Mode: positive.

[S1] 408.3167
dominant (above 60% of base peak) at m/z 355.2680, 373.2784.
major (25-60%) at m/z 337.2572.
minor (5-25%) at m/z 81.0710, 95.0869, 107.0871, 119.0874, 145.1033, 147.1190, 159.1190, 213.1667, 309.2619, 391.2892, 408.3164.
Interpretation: Losses from the precursor: NH3 to 391.2892, H2O + NH3 to 373.2784. Retention time: 411 s.

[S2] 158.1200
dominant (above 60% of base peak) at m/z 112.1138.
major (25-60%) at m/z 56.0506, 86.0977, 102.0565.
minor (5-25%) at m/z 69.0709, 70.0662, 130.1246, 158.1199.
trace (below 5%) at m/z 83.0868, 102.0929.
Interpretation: Losses from the precursor: CH2O2 to 112.1138, C4H8 to 102.0565. Retention time: 413 s.

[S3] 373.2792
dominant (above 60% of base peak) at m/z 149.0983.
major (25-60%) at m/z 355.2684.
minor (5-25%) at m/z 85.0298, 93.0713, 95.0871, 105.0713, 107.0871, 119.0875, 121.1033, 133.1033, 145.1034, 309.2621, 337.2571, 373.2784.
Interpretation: Losses from the precursor: H2O to 355.2684, 2 H2O to 337.2571, CH2O2 + H2O to 309.2621. Retention time: 414 s.

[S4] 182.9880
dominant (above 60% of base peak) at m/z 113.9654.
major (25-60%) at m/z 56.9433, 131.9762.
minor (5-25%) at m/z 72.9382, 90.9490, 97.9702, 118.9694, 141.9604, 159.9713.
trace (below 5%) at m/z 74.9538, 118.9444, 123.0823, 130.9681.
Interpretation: Likely inorganic or metal-containing ion. Estimated probability 0.80. Retention time: 414 s.

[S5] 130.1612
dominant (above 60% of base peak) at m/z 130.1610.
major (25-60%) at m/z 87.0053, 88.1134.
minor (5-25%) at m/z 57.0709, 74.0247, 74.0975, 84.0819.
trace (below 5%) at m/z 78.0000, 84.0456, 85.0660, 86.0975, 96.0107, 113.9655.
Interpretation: Losses from the precursor: C3H6 to 88.1134, C4H8 to 74.0975. Retention time: 414 s.

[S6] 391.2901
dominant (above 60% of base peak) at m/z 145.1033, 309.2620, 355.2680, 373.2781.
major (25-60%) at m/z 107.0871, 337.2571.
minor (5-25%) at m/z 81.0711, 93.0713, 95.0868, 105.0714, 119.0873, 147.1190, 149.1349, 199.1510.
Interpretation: Losses from the precursor: H2O to 373.2781, 2 H2O to 355.2680, 3 H2O to 337.2571. Retention time: 416 s.

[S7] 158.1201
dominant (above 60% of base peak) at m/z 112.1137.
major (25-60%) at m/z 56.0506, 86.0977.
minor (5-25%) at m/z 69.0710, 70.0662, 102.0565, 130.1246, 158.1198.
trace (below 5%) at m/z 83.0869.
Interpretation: Losses from the precursor: CH2O2 to 112.1137, C4H8 to 102.0565. Retention time: 417 s.

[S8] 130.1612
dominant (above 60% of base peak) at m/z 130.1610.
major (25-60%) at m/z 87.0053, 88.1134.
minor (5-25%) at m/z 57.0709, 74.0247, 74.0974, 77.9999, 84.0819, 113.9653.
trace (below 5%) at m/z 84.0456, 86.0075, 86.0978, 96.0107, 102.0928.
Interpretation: Losses from the precursor: C3H6 to 88.1134, C4H8 to 74.0974. Retention time: 418 s.

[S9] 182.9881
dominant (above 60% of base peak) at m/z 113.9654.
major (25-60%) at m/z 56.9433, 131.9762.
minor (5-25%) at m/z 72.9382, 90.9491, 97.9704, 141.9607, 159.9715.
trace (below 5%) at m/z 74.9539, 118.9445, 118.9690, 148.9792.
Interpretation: Likely inorganic or metal-containing ion. Estimated probability 0.80. Retention time: 419 s.

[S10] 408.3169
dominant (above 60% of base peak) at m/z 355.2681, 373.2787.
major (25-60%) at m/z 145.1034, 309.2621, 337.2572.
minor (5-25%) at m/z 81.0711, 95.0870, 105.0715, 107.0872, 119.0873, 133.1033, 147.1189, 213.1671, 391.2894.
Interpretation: Losses from the precursor: NH3 to 391.2894, H2O + NH3 to 373.2787. Retention time: 419 s.

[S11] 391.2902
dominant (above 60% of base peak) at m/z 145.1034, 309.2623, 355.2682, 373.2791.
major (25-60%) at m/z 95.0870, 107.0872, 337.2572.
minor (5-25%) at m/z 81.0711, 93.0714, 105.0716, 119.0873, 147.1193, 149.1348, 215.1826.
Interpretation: Losses from the precursor: H2O to 373.2791, 2 H2O to 355.2682, 3 H2O to 337.2572. Retention time: 419 s.

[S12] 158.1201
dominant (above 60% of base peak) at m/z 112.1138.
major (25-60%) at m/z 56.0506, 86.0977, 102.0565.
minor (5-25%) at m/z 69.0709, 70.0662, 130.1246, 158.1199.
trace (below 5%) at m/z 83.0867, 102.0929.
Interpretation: Losses from the precursor: CH2O2 to 112.1138, C4H8 to 102.0565. Retention time: 420 s.

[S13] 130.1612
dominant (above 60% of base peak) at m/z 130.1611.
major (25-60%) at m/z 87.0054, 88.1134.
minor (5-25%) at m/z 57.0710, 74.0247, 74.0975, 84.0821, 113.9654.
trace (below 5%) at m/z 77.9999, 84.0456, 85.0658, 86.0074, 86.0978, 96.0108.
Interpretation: Losses from the precursor: C3H6 to 88.1134, C4H8 to 74.0975. Retention time: 422 s.

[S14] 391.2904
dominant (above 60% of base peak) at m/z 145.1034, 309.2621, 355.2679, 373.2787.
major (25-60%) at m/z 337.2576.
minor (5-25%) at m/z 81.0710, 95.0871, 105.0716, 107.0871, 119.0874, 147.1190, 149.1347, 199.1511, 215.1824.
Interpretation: Losses from the precursor: H2O to 373.2787, 2 H2O to 355.2679, 3 H2O to 337.2576. Retention time: 423 s.

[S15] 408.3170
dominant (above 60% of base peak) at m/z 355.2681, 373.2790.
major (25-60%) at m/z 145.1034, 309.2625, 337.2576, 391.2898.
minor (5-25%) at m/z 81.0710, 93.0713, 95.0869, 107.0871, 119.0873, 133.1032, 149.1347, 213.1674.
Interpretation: Losses from the precursor: NH3 to 391.2898, H2O + NH3 to 373.2790. Retention time: 423 s.

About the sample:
Source: Mus musculus
Acquired on: Q Exactive
Study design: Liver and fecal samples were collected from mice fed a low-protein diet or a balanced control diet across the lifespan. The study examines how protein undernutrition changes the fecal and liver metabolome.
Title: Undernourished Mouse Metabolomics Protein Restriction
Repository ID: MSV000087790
